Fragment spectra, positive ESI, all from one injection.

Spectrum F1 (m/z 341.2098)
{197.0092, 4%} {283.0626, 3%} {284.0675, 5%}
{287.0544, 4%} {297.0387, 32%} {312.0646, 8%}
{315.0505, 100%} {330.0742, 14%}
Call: The ion is C20H30NaO3+. Another ion of the same compound would help confirm this. Some main peaks are unassigned, so the spectrum may be mixed. Retention time: 5.7 min.

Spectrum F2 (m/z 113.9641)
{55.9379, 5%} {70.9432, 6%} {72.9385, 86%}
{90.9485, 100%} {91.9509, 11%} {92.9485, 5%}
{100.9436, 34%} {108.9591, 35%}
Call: Reads as inorganic or metal-containing ion. Confidence 0.80. Retention time: 13.3 min.

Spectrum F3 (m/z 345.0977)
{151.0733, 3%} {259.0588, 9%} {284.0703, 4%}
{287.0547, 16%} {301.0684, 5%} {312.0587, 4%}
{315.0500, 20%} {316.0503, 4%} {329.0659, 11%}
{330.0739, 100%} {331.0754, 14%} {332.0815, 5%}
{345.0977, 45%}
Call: Likely Pachypodol, COc1cc(O)c2c(=O)c(OC)c(-c3ccc(O)c(OC)c3)oc2c1 or a close isomer (C18H16O7, [M+H]+). Likely class: Flavonoids. Confidence 0.86. Retention time: 6.1 min.
Peaks:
- 287.0547 = C15H11O6+ (C3H6O lost)
- 315.0500 = C16H11O7+ (C2H6 lost)
- 329.0659 = C17H13O7+ (CH4 lost)
- 330.0739 = C17H14O7+•
- 345.0977 = C18H17O7+ precursor
Candidates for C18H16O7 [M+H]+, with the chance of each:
- Pachypodol, COc1cc(O)c2c(=O)c(OC)c(-c3ccc(O)c(OC)c3)oc2c1: 50%
- Ayanin, COc1cc(O)c2c(=O)c(OC)c(-c3ccc(OC)c(O)c3)oc2c1: 11%
- not listed: 39%

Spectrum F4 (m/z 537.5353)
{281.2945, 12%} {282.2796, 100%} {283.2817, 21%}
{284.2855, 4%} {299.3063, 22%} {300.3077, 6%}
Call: [M+H]+ of C34H68N2O2; a weak lead is N-[2-(hexadecanoylamino)ethyl]hexadecanamide, CCCCCCCCCCCCCCCC(=O)NCCNC(=O)CCCCCCCCCCCCCCC or something close to it. Likely class: Fatty Acyls. A better scan would help confirm this. Confidence 0.59. Retention time: 11.9 min.
Peaks:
- 282.2796 = C18H36NO+
- 299.3063 = C18H39N2O+
Candidates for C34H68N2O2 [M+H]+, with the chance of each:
- N-[2-(hexadecanoylamino)ethyl]hexadecanamide, CCCCCCCCCCCCCCCC(=O)NCCNC(=O)CCCCCCCCCCCCCCC: 59%
- not listed: 41%

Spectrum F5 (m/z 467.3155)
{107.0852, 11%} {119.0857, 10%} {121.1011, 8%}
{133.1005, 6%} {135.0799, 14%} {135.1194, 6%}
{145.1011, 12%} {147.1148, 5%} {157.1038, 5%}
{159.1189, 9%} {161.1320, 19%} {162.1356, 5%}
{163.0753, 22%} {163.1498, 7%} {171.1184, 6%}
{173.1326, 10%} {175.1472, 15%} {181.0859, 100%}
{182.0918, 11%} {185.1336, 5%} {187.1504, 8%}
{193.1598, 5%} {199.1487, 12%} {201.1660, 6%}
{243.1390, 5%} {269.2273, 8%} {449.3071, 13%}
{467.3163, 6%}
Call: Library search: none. No confident formula. Losses from the precursor: H2O to 449.3071. By mass alone: 173.1326 C13H17+, 145.1011 C11H13+, 121.1011 C9H13+, 119.0857 C9H11+, 107.0852 C8H11+. Retention time: 6.7 min.

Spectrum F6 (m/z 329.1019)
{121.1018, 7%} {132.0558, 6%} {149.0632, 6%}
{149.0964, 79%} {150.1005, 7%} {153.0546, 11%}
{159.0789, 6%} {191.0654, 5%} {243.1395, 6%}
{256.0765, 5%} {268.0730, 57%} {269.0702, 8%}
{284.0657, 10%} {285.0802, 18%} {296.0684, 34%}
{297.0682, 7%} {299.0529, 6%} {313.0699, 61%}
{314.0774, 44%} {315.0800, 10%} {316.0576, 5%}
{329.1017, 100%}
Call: Ion C18H17O6+, likely [M+H]+ of C18H16O6; structure open. Confidence 0.89. Retention time: 6.4 min.
Peaks:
- 149.0964 = C10H13O+
- 153.0546 = C8H9O3+
- 268.0730 = C16H12O4+•
- 296.0684 = C17H12O5+•
- 329.1017 = C18H17O6+ precursor
Candidates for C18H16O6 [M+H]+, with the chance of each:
- 6-hydroxy-2-(3,4,5-trimethoxyphenyl)chromen-4-one, COc1cc(-c2cc(=O)c3cc(O)ccc3o2)cc(OC)c1OC: 5%
- 2-(2-hydroxyphenyl)-5,6,7-trimethoxychromen-4-one, COc1cc2oc(-c3ccccc3O)cc(=O)c2c(OC)c1OC: 5%
- COc1ccc2c(=O)c(O)c(-c3ccc(OC)c(OC)c3)oc2c1: 5%
- not listed: 85%

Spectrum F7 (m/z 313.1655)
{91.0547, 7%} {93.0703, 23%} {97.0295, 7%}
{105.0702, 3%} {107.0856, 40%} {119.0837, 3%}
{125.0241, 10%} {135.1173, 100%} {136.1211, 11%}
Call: Best ion formula, uncertain: C16H25O6+. Confidence 0.89. Retention time: 4.5 min.
Peaks:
- 91.0547 = C7H7+
- 93.0703 = C7H9+
- 97.0295 = C5H5O2+
- 107.0856 = C8H11+
- 125.0241 = C6H5O3+
- 135.1173 = C10H15+

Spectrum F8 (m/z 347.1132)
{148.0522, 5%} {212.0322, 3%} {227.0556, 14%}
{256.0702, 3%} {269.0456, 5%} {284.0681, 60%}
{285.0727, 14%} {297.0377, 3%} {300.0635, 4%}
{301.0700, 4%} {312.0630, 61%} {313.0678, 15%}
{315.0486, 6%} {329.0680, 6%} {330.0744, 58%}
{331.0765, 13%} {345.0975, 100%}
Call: Best ion formula, uncertain: C18H19O7+. Retention time: 5.5 min.

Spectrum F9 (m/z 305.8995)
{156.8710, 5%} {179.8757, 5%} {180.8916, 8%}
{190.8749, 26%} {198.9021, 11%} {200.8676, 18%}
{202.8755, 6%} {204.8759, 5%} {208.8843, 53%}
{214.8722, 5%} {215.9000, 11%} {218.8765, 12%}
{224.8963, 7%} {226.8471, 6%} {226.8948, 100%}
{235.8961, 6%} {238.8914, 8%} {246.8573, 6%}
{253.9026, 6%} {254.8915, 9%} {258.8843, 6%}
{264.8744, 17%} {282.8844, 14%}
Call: Reads as inorganic or metal-containing ion. Confidence 0.80. Retention time: 13.3 min.

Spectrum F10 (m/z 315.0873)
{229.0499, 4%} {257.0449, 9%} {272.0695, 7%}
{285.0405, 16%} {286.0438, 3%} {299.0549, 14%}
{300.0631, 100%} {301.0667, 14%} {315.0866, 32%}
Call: Likely Jaranol, COc1cc(O)c2c(=O)c(OC)c(-c3ccc(O)cc3)oc2c1 or a close isomer (C17H14O6, [M+H]+). Likely class: Flavonoids. Confidence 0.83. Retention time: 6.0 min.
Peaks:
- 229.0499 = C13H9O4+ (C4H6O2 lost)
- 257.0449 = C14H9O5+ (C3H6O lost)
- 285.0405 = C15H9O6+ (C2H6 lost)
- 299.0549 = C16H11O6+ (CH4 lost)
- 300.0631 = C16H12O6+•
- 315.0866 = C17H15O6+ precursor
Candidates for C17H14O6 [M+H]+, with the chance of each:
- Jaranol, COc1cc(O)c2c(=O)c(OC)c(-c3ccc(O)cc3)oc2c1: 19%
- 7,4'-Dihydroxy-3,6-dimethoxyflavone, COc1cc2c(=O)c(OC)c(-c3ccc(O)cc3)oc2cc1O: 4%
- Ermanin, COc1ccc(-c2oc3cc(O)cc(O)c3c(=O)c2OC)cc1: 4%
- COc1cc2oc(-c3ccc(O)cc3)c(OC)c(=O)c2cc1O (in silico): 4%
- not listed: 69%

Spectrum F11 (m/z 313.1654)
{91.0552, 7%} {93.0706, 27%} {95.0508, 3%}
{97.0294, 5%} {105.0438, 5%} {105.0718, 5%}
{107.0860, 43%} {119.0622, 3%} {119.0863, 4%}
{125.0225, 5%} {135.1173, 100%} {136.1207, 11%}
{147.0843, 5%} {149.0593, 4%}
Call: Best ion formula, uncertain: C16H25O6+. Confidence 0.89. Retention time: 4.5 min.
Peaks:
- 91.0552 = C7H7+
- 93.0706 = C7H9+
- 97.0294 = C5H5O2+
- 107.0860 = C8H11+
- 135.1173 = C10H15+

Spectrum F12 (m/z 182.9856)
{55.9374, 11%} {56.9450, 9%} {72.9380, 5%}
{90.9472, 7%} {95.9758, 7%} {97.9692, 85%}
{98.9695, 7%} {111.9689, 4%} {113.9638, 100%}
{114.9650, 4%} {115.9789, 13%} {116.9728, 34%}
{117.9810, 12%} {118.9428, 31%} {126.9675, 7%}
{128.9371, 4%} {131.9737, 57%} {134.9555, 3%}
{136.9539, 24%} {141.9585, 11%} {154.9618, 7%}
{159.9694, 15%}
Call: Reads as inorganic or metal-containing ion. Confidence 0.80. Retention time: 13.4 min.

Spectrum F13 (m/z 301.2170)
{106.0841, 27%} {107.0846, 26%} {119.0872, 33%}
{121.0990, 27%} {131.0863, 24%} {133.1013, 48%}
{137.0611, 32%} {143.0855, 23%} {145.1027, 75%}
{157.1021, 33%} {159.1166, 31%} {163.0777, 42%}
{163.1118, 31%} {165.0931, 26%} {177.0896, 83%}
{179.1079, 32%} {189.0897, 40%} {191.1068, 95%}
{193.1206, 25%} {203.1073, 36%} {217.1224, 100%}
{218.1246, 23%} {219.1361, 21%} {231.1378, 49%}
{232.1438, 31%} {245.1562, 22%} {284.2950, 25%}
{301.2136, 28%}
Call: The ion is C20H29O2+. Retention time: 6.4 min.

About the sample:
Source given for the study: food metagenome
Mass spectrometer: maXis
Study design: Untargeted LC-MS/MS metabolomics of a wide range of fruit, vegetable and other plant foods extracted with ethanol, as part of the Global FoodOmics project. Runs are single food items, with solvent blanks and standard mixes; no treatment comparison is intended.
Preparation in this study: Standard ethanol extraction; C18 reversed-phase UHPLC; Bruker maXis Impact QTOF, positive polarity LC-MS/MS.
Method: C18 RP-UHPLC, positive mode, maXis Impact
Material: dried oregano
Extract: ethanol
Data set: GFOP - Food - Plate20 fruit/veg
